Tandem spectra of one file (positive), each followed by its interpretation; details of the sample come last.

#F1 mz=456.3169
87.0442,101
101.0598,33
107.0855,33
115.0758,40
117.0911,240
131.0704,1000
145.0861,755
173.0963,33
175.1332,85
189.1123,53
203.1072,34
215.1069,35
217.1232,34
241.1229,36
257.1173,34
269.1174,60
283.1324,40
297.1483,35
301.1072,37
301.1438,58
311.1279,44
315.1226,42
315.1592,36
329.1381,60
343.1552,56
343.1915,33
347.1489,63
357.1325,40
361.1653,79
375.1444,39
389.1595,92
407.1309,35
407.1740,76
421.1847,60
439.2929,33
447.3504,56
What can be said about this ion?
By mass alone: 145.0861 C7H13O3+, 131.0704 C6H11O3+, 117.0911 C6H13O2+, 87.0442 C4H7O2+. Retention 7.7 min.

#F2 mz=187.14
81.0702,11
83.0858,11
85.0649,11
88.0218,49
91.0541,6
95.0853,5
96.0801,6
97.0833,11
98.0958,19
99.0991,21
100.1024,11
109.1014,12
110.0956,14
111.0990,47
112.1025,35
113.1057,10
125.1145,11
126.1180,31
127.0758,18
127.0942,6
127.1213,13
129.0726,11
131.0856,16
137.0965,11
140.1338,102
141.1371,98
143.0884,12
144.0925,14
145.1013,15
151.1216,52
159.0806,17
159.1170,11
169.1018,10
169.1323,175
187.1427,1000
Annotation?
Not annotated. Retention 7.9 min.

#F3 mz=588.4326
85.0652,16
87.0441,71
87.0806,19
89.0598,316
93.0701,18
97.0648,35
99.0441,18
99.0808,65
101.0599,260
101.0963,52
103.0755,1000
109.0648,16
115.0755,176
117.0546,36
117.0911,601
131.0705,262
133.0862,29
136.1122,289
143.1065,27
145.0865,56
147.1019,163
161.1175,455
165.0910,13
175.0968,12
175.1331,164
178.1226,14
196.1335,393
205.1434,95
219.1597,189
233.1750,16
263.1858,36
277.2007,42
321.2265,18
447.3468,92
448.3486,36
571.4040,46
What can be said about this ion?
By mass alone: 161.1175 C8H17O3+, 147.1019 C7H15O3+, 145.0865 C7H13O3+, 136.1122 C9H14N+, 131.0705 C6H11O3+, 117.0911 C6H13O2+, 115.0755 C6H11O2+, 103.0755 C5H11O2+, 101.0963 C6H13O+, 101.0599 C5H9O2+, 99.0808 C6H11O+, 89.0598 C4H9O2+, 87.0441 C4H7O2+. Retention 7.7 min.

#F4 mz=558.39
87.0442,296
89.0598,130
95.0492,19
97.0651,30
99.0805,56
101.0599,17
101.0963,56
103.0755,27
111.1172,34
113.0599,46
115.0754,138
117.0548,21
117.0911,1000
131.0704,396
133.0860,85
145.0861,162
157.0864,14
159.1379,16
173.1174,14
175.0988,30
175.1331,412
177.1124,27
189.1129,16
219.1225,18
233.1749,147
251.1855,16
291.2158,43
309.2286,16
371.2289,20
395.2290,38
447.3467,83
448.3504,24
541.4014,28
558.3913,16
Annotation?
By mass alone: 145.0861 C7H13O3+, 133.0860 C6H13O3+, 131.0704 C6H11O3+, 117.0911 C6H13O2+, 115.0754 C6H11O2+, 101.0963 C6H13O+, 99.0805 C6H11O+, 89.0598 C4H9O2+, 87.0442 C4H7O2+. Retention 8.5 min.

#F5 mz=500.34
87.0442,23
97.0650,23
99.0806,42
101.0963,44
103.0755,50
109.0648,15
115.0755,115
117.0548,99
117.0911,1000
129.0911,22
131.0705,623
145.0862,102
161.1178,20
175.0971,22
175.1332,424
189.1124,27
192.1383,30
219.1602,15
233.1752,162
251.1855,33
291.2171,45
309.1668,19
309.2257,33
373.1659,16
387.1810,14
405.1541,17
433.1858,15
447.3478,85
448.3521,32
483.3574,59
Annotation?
By mass alone: 145.0862 C7H13O3+, 131.0705 C6H11O3+, 117.0911 C6H13O2+, 117.0548 C5H9O3+, 115.0755 C6H11O2+, 103.0755 C5H11O2+. Retention 7.8 min.

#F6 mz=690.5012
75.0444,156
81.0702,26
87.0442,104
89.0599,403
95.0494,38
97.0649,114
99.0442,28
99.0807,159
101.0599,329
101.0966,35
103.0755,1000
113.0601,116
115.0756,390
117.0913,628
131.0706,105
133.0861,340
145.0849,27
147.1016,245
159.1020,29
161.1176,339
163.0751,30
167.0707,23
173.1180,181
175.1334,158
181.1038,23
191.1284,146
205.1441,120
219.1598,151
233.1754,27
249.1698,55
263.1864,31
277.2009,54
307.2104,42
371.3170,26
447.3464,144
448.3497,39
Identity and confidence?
By mass alone: 173.1180 C9H17O3+, 161.1176 C8H17O3+, 147.1016 C7H15O3+, 133.0861 C6H13O3+, 131.0706 C6H11O3+, 117.0913 C6H13O2+, 115.0756 C6H11O2+, 113.0601 C6H9O2+, 103.0755 C5H11O2+, 101.0599 C5H9O2+, 99.0807 C6H11O+, 97.0649 C6H9O+, 89.0599 C4H9O2+, 87.0442 C4H7O2+, 75.0444 C3H7O2+. Retention 8.3 min.

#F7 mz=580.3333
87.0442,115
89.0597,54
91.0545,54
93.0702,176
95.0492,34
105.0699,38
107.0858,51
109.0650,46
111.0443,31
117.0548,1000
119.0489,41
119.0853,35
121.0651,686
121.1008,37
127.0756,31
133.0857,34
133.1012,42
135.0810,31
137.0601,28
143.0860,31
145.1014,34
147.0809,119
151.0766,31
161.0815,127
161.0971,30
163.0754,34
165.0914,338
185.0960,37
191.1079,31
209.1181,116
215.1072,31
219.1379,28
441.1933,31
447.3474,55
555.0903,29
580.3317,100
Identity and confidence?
By mass alone: 165.0914 C10H13O2+, 161.0815 C7H13O4+, 121.0651 C8H9O+, 117.0548 C5H9O3+, 107.0858 C8H11+, 93.0702 C7H9+, 91.0545 C7H7+, 89.0597 C4H9O2+, 87.0442 C4H7O2+. Retention 8.1 min.

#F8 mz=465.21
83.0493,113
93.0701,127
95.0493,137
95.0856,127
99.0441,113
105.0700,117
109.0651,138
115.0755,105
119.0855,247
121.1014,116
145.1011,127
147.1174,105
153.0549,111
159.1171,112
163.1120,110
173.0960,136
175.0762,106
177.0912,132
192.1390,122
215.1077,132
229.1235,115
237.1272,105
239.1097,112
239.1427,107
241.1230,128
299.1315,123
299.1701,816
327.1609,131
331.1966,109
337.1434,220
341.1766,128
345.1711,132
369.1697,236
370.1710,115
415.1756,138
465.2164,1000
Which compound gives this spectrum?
By mass alone: 163.1120 C11H15O+, 159.1171 C12H15+, 153.0549 C8H9O3+, 147.1174 C11H15+, 145.1011 C11H13+, 121.1014 C9H13+, 119.0855 C9H11+, 115.0755 C6H11O2+, 109.0651 C7H9O+, 105.0700 C8H9+, 99.0441 C5H7O2+, 95.0856 C7H11+, 95.0493 C6H7O+, 93.0701 C7H9+, 83.0493 C5H7O+. Retention 7.8 min.

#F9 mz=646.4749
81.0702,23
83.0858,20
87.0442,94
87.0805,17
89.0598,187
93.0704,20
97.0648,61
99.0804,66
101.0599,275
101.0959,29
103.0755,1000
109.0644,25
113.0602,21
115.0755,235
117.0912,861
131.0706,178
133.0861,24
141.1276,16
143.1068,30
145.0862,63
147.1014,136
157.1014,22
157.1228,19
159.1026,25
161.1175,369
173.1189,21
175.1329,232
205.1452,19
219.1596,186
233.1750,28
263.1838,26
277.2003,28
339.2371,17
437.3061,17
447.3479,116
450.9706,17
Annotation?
By mass alone: 161.1175 C8H17O3+, 147.1014 C7H15O3+, 145.0862 C7H13O3+, 131.0706 C6H11O3+, 117.0912 C6H13O2+, 115.0755 C6H11O2+, 103.0755 C5H11O2+, 101.0599 C5H9O2+, 99.0804 C6H11O+, 97.0648 C6H9O+, 89.0598 C4H9O2+, 87.0442 C4H7O2+. Retention 8.3 min.

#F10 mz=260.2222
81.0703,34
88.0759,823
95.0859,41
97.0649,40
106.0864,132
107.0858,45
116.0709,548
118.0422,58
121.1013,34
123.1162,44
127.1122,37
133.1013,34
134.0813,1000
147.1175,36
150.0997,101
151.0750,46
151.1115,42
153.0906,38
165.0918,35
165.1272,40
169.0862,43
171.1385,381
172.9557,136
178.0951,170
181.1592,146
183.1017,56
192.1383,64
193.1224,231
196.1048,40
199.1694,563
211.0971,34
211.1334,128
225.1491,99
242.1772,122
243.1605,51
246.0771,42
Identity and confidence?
By mass alone: 171.1385 C10H19O2+, 134.0813 C5H12NO3+, 116.0709 C5H10NO2+, 106.0864 C4H12NO2+, 88.0759 C4H10NO+. Retention 7.7 min.

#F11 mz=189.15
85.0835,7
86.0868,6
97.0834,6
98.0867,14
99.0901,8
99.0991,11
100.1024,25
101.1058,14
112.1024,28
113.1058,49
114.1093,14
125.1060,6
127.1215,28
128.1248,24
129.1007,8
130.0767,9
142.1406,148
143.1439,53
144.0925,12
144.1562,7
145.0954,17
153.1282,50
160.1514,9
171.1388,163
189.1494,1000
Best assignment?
By mass alone: 171.1388 C10H19O2+. Retention 7.8 min.

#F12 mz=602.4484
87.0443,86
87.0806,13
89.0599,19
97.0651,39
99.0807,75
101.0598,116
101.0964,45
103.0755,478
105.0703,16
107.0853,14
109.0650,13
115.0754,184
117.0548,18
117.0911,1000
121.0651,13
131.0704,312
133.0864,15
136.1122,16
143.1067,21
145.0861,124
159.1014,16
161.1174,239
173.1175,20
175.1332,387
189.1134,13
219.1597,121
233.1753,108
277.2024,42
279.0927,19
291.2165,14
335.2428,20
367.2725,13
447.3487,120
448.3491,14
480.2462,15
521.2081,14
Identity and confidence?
By mass alone: 161.1174 C8H17O3+, 145.0861 C7H13O3+, 131.0704 C6H11O3+, 117.0911 C6H13O2+, 115.0754 C6H11O2+, 103.0755 C5H11O2+, 101.0598 C5H9O2+, 99.0807 C6H11O+, 87.0443 C4H7O2+. Retention 8.3 min.

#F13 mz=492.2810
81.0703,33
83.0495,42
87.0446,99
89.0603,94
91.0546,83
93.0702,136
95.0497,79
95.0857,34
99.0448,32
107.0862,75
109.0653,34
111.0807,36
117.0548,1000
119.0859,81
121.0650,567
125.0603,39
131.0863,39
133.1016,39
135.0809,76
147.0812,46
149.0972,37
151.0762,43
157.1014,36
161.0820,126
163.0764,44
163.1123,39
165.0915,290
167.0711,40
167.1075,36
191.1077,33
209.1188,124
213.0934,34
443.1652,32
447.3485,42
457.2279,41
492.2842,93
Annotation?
By mass alone: 165.0915 C10H13O2+, 161.0820 C8H9N4+, 135.0809 C9H11O+, 121.0650 C8H9O+, 119.0859 C9H11+, 117.0548 C5H9O3+, 107.0862 C8H11+, 95.0497 C6H7O+, 93.0702 C7H9+, 91.0546 C7H7+, 89.0603 C4H9O2+, 87.0446 C4H7O2+. Retention 8.0 min.

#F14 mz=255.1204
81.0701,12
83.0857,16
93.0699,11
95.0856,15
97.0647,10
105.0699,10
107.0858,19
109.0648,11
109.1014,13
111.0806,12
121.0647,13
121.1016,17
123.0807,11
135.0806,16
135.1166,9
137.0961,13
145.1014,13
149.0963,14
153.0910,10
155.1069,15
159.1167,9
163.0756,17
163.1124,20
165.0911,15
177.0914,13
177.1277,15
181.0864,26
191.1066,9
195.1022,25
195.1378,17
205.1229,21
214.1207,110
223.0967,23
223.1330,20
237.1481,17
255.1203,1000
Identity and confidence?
By mass alone: 155.1069 C9H15O2+, 145.1014 C11H13+, 111.0806 C7H11O+, 109.1014 C8H13+, 105.0699 C8H9+, 97.0647 C6H9O+, 95.0856 C7H11+, 93.0699 C7H9+, 83.0857 C6H11+, 81.0701 C6H9+. Retention 7.8 min.

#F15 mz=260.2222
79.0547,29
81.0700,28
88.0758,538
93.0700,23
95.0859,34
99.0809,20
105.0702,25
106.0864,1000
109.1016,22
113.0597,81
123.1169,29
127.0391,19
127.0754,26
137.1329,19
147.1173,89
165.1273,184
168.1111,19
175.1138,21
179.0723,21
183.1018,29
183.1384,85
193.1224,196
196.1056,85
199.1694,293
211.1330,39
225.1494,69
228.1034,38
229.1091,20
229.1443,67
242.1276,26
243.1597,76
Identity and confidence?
By mass alone: 106.0864 C4H12NO2+, 88.0758 C4H10NO+. Retention 8.3 min.

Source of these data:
Source given for the study: environmental samples
MS platform: Q Exactive
Setting: coral reef, Moorea
Material: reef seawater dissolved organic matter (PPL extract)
Extract: solid-phase extraction (PPL)
Dataset: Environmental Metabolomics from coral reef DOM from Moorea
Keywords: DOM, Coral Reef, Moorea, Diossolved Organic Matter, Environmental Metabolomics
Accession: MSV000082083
